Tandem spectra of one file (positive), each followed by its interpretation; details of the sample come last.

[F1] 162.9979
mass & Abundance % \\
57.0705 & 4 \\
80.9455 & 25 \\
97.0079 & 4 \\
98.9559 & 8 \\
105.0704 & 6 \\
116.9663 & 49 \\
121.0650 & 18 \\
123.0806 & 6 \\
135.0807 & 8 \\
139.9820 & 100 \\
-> Likely inorganic or metal-containing ion. RT 124 s.

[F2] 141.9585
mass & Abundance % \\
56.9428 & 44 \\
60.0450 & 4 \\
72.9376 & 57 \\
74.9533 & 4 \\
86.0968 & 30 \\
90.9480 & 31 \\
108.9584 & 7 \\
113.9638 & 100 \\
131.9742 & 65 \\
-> Likely inorganic or metal-containing ion. RT 120 s.

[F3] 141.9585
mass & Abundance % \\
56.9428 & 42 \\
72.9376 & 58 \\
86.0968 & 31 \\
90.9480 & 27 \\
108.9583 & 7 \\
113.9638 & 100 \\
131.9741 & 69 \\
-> Likely inorganic or metal-containing ion. RT 128 s.

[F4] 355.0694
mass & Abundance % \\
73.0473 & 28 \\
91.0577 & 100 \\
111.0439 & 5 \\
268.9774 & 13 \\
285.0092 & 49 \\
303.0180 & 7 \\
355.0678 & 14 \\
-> Likely siloxane background ion. RT 128 s.

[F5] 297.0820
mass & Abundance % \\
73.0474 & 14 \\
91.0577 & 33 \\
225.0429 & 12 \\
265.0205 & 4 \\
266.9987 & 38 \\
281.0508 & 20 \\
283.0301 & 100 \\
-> Reads as iron adduct ion (FeC10H25O4S+). RT 124 s.

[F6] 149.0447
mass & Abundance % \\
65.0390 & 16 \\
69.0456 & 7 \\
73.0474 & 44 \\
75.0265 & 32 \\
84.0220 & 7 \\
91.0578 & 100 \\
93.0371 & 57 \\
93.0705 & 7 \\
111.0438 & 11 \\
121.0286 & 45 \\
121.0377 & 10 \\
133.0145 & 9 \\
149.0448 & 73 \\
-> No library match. Formula: undetermined. Fragments with one fitting formula: 111.0438 C6H7O2+. RT 124 s.

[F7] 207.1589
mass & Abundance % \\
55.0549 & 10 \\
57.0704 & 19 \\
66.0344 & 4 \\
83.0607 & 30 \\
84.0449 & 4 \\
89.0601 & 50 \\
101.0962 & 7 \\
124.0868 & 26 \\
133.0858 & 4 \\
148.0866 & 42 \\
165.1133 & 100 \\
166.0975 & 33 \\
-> Ion C10H23O4+, likely [M+H]+ of C10H22O4; structure open. RT 126 s.

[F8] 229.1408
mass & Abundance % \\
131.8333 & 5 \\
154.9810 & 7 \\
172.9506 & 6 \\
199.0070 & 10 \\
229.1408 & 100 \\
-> Composition C10H22NaO4+; not identified further. This ion alone may not settle the call. RT 128 s.

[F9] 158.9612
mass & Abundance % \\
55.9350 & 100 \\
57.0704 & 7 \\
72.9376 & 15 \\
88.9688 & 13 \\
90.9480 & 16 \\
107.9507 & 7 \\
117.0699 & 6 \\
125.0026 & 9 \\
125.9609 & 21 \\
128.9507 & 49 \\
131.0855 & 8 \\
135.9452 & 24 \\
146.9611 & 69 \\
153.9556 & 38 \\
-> Likely inorganic or metal-containing ion. RT 120 s.

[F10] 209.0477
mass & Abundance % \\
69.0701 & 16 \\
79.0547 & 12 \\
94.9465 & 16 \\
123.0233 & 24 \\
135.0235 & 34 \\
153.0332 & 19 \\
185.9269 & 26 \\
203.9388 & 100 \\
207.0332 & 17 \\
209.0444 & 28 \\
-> Likely inorganic or metal-containing ion. A better scan would help confirm this. RT 122 s.

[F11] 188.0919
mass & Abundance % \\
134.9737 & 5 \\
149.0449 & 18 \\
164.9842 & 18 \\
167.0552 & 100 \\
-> Likely siloxane background ion. RT 125 s.

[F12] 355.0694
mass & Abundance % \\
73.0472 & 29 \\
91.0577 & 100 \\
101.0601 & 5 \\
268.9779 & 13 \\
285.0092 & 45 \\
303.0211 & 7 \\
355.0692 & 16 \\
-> Likely siloxane background ion. RT 122 s.

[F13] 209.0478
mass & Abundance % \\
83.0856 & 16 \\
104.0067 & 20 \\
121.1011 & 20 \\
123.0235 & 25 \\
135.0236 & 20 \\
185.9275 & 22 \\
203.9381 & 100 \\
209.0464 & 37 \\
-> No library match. Formula: undetermined. Fragments with one fitting formula: 83.0856 C6H11+. RT 127 s.

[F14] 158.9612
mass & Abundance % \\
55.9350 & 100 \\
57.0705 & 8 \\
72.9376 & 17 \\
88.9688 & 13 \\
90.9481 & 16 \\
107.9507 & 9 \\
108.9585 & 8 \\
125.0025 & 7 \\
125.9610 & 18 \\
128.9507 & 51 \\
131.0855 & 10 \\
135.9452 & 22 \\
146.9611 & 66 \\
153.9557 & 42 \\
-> Likely inorganic or metal-containing ion. RT 125 s.

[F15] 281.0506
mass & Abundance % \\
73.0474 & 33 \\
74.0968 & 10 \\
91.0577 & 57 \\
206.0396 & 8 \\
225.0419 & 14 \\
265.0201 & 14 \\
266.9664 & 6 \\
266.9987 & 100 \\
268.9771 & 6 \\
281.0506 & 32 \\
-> Likely siloxane background ion. RT 120 s.

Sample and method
Acquired on: Q Exactive HF
Preparation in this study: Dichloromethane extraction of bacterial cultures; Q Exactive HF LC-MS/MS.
Run type: pooled QC
Study: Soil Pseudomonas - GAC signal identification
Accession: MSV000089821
